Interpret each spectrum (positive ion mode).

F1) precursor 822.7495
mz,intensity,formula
549.5825,100,
523.5711,79,
577.6113,45,
551.5759,40,C37H75O2+
805.8038,11,
521.5616,4,
579.5979,2,
605.6034,1,
550.5106,1,
-> Tentative composition C51H100NO6+. Class: Glycerolipids. A better scan would help confirm this. tR 27.6 min.

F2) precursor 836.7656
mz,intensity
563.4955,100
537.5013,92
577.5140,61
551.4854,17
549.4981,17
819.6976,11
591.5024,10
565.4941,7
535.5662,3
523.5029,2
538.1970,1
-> Tentative composition C52H102NO6+. A better scan would help confirm this. tR 27.7 min.

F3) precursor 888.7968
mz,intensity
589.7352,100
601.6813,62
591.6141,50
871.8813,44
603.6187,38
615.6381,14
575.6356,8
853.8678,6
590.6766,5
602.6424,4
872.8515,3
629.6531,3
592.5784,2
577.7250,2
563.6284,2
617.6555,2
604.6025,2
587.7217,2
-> Tentative composition C56H106NO6+. tR 27.7 min.

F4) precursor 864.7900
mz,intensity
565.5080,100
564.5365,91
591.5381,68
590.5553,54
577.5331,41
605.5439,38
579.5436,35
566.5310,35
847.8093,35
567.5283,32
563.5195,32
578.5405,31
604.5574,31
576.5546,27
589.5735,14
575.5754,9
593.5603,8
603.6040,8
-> Tentative composition C54H104NO6+. The selected precursor is its M+2 isotope peak. tR 27.8 min.

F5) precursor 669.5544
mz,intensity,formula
301.2132,100,C18H30NaO2+
669.5572,70,C45H74NaO2+ precursor
369.3510,14,C27H45+
302.2165,12,
161.1322,5,C12H17+
147.1166,5,C11H15+
135.1167,3,
175.1478,3,
149.1322,3,
109.1009,3,
95.0851,3,
370.3544,3,
243.2103,2,
215.1790,2,
121.1009,2,
123.1166,1,
257.2262,1,
203.1794,1,
-> A weak lead: CE 18:3, C45H74O2, [M+Na]+. tR 27.8 min.

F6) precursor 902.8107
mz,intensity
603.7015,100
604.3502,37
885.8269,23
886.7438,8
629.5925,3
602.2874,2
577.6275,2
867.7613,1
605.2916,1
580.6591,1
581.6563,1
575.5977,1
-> Tentative composition C57H108NO6+. A better scan would help confirm this. tR 27.9 min.

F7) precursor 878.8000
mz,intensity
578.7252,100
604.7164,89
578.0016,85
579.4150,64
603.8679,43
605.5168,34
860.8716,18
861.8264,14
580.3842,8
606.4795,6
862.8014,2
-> Tentative composition C55H106NO6+. The selected precursor is its M+2 isotope peak. tR 27.9 min.

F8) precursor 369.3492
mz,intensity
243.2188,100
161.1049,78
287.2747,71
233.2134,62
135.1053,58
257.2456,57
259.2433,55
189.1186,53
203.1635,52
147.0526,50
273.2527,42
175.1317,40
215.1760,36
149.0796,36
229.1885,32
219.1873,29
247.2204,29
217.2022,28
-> Tentative composition C27H45+. A better scan would help confirm this. Much of the strong signal is not assigned to this ion. tR 28.0 min.

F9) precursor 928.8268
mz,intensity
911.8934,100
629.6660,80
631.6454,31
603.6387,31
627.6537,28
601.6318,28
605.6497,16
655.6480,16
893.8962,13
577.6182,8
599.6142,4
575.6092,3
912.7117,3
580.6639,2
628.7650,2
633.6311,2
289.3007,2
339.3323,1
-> The ion is C59H110NO6+. A better scan would help confirm this. tR 28.1 min.

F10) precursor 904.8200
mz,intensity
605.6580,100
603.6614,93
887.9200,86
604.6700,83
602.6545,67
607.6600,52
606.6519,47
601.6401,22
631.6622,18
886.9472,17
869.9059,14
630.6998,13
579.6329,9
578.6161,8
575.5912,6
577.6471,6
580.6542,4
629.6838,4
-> Tentative composition C57H108NO6+. The selected precursor is its M+2 isotope peak. tR 28.1 min.

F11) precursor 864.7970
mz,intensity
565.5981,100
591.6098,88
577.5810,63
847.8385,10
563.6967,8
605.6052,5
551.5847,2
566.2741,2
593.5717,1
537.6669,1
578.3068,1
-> The ion is C54H106NO6+. A better scan would help confirm this. tR 28.1 min.

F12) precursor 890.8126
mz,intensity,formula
591.6769,100,C42H87+
603.6465,72,
617.6257,21,
873.8720,17,
577.6487,16,
592.4694,9,
589.8860,8,
593.5902,8,
604.5536,4,
605.6038,3,
563.6451,2,
631.6434,2,
874.9651,1,
618.5911,1,
578.6423,1,
-> Tentative composition C56H108NO6+. tR 28.1 min.

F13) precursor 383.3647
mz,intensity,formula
383.3653,100,C28H47+ precursor
161.1321,13,C12H17+
147.1165,13,C11H15+
135.1166,10,C10H15+
175.1476,6,C13H19+
149.1321,6,C11H17+
109.1007,6,C8H13+
243.2101,6,C18H27+
257.2257,5,C19H29+
189.1634,5,C14H21+
215.1789,5,C16H23+
273.2569,5,C20H33+
203.1789,5,C15H23+
95.0850,5,C7H11+
301.2880,4,C22H37+ (C6H10 lost)
247.2414,4,C18H31+
123.1165,4,C9H15+
163.1477,3,C12H19+
-> The ion is C28H47+. tR 28.2 min.
Ranked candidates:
  Campesterol, CC(C)C(C)CCC(C)C1CCC2C3CC=C4CC(O)CCC4(C)C3CCC12C as [M+H-H2O]+ 0.30
  6alpha-hydroxycampestanol, CC(C)C(C)CCC(C)C1CCC2C3CC(O)C4CC(O)CCC4(C)C3CCC12C as [M+H-2H2O]+ 0.04
  not listed 0.66

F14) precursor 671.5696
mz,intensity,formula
303.2284,100,C18H32NaO2+
671.5723,85,C45H76NaO2+ precursor
369.3507,15,C27H45+
304.2321,13,
161.1320,5,C12H17+
147.1165,5,C11H15+
370.3538,3,
135.1165,3,
149.1320,3,
175.1476,3,
95.0850,2,
109.1008,2,
243.2099,2,
215.1789,2,
123.1165,1,
121.1009,1,
257.2263,1,
259.2413,1,
-> A weak lead: CE 18:2, C45H76O2, [M+Na]+. tR 28.2 min.

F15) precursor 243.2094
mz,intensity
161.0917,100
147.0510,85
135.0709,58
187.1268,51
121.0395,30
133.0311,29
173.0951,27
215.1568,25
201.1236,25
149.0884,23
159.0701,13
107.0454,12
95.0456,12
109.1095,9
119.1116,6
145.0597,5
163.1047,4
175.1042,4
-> The ion is C18H27+. A better scan would help confirm this. Much of the strong signal is not assigned to this ion. tR 28.3 min.

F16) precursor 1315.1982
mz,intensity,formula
1298.1985,100,C90H155NO3+•
1276.5775,50,
1297.1681,41,C90H152O4+•
1225.1351,39,C86H146NO2+ (C4H10O2 lost)
1305.3513,26,
1266.9803,23,
1280.2205,22,
479.4483,21,C34H57N+•
1271.3042,16,
1067.3496,14,
431.2903,12,
1266.2285,12,
1284.9905,11,
1279.1395,10,
1184.1956,9,
1255.0712,8,
446.2079,8,
936.7034,4,
-> A weak lead: CE 18:2, C45H76O2, [2M+NH4]+. Another ion of the same compound would help confirm this. tR 28.3 min.

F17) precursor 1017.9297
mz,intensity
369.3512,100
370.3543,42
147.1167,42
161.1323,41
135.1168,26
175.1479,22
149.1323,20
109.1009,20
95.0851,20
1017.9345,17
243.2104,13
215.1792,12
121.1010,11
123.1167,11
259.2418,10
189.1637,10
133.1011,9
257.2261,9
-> Low-mass fragments fit 161.1323 C12H17+, 149.1323 C11H17+, 147.1167 C11H15+, 135.1168 C10H15+, 133.1011 C10H13+, 123.1167 C9H15+, 121.1010 C9H13+, 109.1009 C8H13+, 95.0851 C7H11+. tR 28.3 min.

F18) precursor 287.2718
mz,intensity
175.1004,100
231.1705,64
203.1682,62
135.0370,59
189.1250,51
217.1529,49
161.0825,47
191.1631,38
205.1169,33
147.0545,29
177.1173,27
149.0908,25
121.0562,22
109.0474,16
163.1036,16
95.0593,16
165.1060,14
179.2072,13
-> The ion is C21H35+. A better scan would help confirm this. Much of the strong signal is not assigned to this ion. tR 28.3 min.

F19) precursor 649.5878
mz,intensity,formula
649.5908,100,C45H77O2+ precursor
361.3097,12,C24H41O2+
333.2782,11,C22H37O2+
373.3095,10,C25H41O2+
319.2625,10,C21H35O2+
95.0851,9,C7H11+
321.2784,8,C21H37O2+
387.3250,8,C26H43O2+
109.1009,8,C8H13+
347.2939,8,C23H39O2+
441.3721,7,C30H49O2+
341.3195,7,C25H41+
135.1167,6,C10H15+
301.2885,6,C22H37+
327.3041,6,C24H39+
149.1323,6,C11H17+
123.1167,5,C9H15+
329.3197,5,C24H41+
-> Tentative composition C45H77O2+. tR 28.4 min.

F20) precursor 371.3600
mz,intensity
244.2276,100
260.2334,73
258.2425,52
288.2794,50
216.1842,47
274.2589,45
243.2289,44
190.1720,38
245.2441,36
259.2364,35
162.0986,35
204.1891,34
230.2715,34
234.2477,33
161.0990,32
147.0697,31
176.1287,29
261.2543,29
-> Unassigned. tR 28.4 min.

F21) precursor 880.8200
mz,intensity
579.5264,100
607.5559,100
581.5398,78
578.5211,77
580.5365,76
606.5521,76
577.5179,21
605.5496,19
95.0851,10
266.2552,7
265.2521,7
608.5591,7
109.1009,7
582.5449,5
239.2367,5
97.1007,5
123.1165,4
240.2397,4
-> The ion is C55H108NO6+. The selected precursor is its M+2 isotope peak. tR 28.5 min.

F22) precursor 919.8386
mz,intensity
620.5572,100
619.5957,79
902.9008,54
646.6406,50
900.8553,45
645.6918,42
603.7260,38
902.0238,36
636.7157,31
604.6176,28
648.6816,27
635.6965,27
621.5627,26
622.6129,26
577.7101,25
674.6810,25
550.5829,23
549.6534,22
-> Tentative composition C57H111N2O6+. Another ion of the same compound would help confirm this. tR 28.5 min.

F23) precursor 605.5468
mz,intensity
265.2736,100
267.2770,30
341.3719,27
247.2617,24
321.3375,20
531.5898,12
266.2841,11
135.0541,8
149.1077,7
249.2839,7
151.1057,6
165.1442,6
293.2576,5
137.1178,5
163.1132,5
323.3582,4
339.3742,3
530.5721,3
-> The ion is C39H73O4+. A better scan would help confirm this. tR 28.5 min.

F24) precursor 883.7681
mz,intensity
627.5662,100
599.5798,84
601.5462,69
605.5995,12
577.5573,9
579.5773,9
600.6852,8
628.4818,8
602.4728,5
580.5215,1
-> The ion is C55H104NaO6+. A better scan would help confirm this. tR 28.5 min.

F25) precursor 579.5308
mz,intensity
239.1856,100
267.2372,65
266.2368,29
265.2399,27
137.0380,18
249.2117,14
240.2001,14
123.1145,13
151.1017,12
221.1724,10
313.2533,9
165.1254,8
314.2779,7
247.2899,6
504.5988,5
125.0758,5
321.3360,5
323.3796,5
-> The ion is C37H71O4+. A better scan would help confirm this. tR 28.6 min.

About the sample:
Sample origin: Homo sapiens
MS platform: LTQ Velos ETD
Material: blood plasma
Clinical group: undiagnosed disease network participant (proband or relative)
Method: LC-MS/MS lipidomics, positive mode
Study: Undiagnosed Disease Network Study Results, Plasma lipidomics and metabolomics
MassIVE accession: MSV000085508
